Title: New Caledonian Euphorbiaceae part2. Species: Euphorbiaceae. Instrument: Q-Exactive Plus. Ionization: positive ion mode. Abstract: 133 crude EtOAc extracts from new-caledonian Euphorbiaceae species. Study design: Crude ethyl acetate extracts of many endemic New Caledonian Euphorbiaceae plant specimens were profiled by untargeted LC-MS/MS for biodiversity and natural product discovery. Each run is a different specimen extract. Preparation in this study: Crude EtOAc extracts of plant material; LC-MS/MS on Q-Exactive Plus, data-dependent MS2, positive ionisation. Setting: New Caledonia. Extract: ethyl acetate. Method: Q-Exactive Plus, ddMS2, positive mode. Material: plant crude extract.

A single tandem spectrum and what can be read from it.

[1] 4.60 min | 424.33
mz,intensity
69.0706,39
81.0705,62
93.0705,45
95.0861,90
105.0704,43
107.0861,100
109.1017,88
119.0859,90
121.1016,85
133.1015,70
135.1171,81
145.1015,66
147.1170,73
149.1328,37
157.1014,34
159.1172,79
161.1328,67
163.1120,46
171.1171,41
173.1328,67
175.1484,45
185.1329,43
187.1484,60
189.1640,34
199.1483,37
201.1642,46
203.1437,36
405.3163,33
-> Best ion formula, uncertain: C29H43O2+. The selected precursor is its M+1 isotope peak.
